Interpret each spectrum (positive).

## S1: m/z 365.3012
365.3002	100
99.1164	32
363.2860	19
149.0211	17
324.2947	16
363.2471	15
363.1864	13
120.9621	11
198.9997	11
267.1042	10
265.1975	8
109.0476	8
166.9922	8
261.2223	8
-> Small ions: 99.1164 C7H15+. Formula: undetermined. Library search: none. RT = 10.3 min

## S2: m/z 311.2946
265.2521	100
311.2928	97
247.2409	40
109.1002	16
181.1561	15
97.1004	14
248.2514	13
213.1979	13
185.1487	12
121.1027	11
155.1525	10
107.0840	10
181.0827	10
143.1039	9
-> C20H39O2+; most likely C20H38O2 as [M+H]+. No structure assigned. Likely class: Fatty Acyls. RT = 10.3 min.
Annotated peaks: 97.1004: C7H13+ | 109.1002: C8H13+ | 247.2409: C18H31+ (loss of C2H8O2) | 265.2521: C18H33O+ (loss of C2H6O) | 311.2928: precursor

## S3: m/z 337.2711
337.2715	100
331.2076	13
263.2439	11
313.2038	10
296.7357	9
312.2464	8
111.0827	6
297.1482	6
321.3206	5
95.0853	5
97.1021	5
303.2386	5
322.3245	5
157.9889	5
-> Small ions: 95.0853 C7H11+. Formula: undetermined. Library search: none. RT = 10.3 min

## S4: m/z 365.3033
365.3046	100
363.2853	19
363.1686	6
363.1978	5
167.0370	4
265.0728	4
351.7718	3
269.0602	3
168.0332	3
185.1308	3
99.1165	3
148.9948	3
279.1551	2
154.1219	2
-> Best ion formula, uncertain: C21H42NaO3+. This scan alone may not settle the call. RT = 10.3 min

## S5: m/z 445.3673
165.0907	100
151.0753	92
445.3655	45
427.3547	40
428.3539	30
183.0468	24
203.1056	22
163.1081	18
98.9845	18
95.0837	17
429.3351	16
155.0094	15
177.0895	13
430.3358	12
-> Ion formula C29H49O3+; adduct and structure open. This scan alone may not settle the call. RT = 10.3 min.
Annotated peaks: 151.0753: C9H11O2+ | 165.0907: C10H13O2+ | 203.1056: C13H15O2+ | 429.3351: C28H45O3+ (loss of CH4) | 445.3655: precursor

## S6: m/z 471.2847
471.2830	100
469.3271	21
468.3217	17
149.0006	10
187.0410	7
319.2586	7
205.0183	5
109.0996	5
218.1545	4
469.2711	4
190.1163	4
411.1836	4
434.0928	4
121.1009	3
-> Best ion formula, uncertain: C23H45NaO6P+. Another ion of the same compound would help confirm this. RT = 10.3 min

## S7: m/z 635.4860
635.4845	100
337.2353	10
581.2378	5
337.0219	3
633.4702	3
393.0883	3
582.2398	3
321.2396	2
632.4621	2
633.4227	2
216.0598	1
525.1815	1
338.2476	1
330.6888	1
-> Best ion formula, uncertain: C36H68NaO7+. RT = 10.3 min

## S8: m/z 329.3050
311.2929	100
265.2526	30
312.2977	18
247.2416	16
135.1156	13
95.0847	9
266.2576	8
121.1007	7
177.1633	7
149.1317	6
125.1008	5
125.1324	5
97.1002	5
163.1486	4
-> C20H41O3+; most likely C20H40O3 as [M+H]+. No structure assigned. RT = 10.3 min

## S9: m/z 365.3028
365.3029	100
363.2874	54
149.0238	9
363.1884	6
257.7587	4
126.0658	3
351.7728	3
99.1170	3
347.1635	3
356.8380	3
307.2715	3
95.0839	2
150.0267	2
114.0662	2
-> Best ion formula, uncertain: C21H42NaO3+. RT = 10.3 min

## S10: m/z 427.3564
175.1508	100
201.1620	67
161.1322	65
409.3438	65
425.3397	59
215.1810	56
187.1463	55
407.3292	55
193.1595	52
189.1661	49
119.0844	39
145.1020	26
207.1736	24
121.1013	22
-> Small ions: 161.1322 C12H17+, 121.1013 C9H13+. Formula: undetermined. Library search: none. RT = 10.3 min

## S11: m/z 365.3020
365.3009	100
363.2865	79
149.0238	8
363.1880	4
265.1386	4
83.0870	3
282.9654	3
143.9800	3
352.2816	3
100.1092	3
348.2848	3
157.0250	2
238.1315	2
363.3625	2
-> Ion formula C21H42NaO3+; adduct and structure open. Another ion of the same compound would help confirm this. RT = 10.4 min

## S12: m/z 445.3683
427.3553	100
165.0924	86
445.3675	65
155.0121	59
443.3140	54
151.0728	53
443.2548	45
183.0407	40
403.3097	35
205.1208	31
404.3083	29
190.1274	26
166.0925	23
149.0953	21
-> Best ion formula, uncertain: C29H49O3+. Much of the strong signal is not assigned to this ion. RT = 10.4 min

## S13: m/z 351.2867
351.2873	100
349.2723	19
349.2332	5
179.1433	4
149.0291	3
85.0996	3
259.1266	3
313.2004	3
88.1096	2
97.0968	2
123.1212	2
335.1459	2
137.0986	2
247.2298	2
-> Ion formula C20H40NaO3+; adduct and structure open. Another ion of the same compound would help confirm this. RT = 10.4 min

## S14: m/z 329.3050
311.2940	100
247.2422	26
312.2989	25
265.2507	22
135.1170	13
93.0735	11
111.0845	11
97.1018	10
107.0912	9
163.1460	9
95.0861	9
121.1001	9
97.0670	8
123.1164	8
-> Ion formula C20H41O3+; adduct and structure open. This scan alone may not settle the call. RT = 10.4 min.
Annotated peaks: 95.0861: C7H11+ | 97.1018: C7H13+ | 123.1164: C9H15+ | 135.1170: C10H15+ (loss of C10H26O3) | 247.2422: C18H31+ (loss of C2H10O3) | 311.2940: C20H39O2+ (loss of H2O)

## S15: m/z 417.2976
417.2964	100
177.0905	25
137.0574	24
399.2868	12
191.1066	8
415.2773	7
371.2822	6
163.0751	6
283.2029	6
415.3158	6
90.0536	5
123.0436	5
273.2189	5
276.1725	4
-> Best ion formula, uncertain: C24H42NaO4+. RT = 10.4 min.
Annotated peaks: 123.0436: C7H7O2+ | 137.0574: C6H10NaO2+ | 163.0751: C10H11O2+ | 177.0905: C11H13O2+ | 191.1066: C12H15O2+ | 273.2189: C17H30NaO+ (loss of C7H12O3) | 283.2029: C18H28NaO+ (loss of C6H14O3) | 399.2868: C24H40NaO3+ (loss of H2O) | 417.2964: precursor

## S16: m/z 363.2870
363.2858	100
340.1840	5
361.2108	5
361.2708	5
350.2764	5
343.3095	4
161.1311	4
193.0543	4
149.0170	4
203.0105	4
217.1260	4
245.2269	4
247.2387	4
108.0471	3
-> Best ion formula, uncertain: C21H40NaO3+. Another ion of the same compound would help confirm this. RT = 10.4 min

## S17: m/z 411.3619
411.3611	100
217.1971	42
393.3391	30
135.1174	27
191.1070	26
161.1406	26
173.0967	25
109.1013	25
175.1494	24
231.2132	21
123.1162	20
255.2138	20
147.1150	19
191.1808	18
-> Best ion formula, uncertain: C29H47O+. This scan alone may not settle the call. RT = 10.4 min

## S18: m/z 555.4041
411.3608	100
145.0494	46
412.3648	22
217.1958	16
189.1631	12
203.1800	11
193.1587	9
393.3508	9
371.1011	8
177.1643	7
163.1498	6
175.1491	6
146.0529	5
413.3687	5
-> Best ion formula, uncertain: C35H55O5+. RT = 10.4 min.
Annotated peaks: 145.0494: C6H9O4+ | 177.1643: C13H21+ | 189.1631: C14H21+ | 193.1587: C13H21O+ | 203.1800: C15H23+ | 217.1958: C16H25+ | 393.3508: C29H45+ (loss of C6H10O5) | 411.3608: C29H47O+ (loss of C6H8O4)

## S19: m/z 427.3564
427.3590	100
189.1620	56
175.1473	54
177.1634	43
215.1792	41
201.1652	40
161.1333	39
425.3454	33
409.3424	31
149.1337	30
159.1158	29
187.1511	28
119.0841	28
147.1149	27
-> Formula: undetermined. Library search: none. RT = 10.4 min

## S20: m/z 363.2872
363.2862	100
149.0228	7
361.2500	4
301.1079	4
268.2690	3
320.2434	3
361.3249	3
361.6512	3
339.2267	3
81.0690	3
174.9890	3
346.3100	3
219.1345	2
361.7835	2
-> Best ion formula, uncertain: C21H40NaO3+. Another ion of the same compound would help confirm this. RT = 10.4 min

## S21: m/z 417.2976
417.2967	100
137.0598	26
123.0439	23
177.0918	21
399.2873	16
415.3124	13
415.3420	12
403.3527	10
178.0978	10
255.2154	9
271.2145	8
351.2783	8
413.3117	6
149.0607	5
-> Mass differences fit H2O to 399.2873. Small ions: 123.0439 C7H7O2+. Formula: undetermined. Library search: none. RT = 10.4 min

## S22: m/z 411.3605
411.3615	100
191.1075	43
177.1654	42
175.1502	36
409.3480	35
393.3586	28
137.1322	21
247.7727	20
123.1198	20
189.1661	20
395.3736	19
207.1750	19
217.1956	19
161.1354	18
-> Best ion formula, uncertain: C29H47O+. This scan alone may not settle the call. Much of the strong signal is not assigned to this ion. RT = 10.5 min

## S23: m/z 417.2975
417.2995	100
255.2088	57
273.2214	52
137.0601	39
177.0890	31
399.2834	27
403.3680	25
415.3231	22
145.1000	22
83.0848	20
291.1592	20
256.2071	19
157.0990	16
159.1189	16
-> Best ion formula, uncertain: C24H42NaO4+. RT = 10.5 min

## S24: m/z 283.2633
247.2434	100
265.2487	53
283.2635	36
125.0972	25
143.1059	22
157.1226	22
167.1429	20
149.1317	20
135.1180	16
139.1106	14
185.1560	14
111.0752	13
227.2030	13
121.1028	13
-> Ion formula C18H35O2+; adduct and structure open. This scan alone may not settle the call. RT = 10.5 min

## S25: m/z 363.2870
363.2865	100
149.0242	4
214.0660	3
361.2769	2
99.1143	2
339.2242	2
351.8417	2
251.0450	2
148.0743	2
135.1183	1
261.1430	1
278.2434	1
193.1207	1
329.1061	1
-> Best ion formula, uncertain: C21H40NaO3+. Another ion of the same compound would help confirm this. RT = 10.5 min

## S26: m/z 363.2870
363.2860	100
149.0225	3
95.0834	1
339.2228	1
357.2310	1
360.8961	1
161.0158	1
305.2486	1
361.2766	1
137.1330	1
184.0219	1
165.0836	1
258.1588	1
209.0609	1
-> Best ion formula, uncertain: C21H40NaO3+. Another ion of the same compound would help confirm this. RT = 10.5 min

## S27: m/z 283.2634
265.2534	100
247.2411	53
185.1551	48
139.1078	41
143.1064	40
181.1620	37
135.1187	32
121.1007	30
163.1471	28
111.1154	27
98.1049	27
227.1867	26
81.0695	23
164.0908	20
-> Mass differences fit H2O to 265.2534, 2 H2O to 247.2411. Small ions: 143.1064 C8H15O2+, 81.0695 C6H9+. Formula: undetermined. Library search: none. RT = 10.5 min

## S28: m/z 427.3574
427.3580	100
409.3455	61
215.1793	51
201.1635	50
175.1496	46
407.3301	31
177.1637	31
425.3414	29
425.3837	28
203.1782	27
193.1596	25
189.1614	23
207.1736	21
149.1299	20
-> Mass differences fit H2O to 409.3455. Formula candidates: C29H47O2+, score 0.94. Assuming C29H47O2+: fragment formulas: 409.3455 C29H45O+, 215.1793 C16H23+, 207.1736 C14H23O+, 201.1635 C15H21+, 193.1596 C13H21O+, 177.1637 C13H21+. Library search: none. RT = 10.5 min

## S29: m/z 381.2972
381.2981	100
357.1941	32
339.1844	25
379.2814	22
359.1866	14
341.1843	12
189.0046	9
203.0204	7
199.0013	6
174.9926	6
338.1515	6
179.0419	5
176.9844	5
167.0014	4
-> Best ion formula, uncertain: C21H42NaO4+. This scan alone may not settle the call. RT = 10.5 min

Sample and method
Species: Mus musculus
Acquired on: maXis
Extract: ethanol-water (9:1)
Treatment: normal chow diet
Material: feces
Time: 2-3 months
Method: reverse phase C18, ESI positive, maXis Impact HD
Strain: FVB
Antibiotics: none
Title: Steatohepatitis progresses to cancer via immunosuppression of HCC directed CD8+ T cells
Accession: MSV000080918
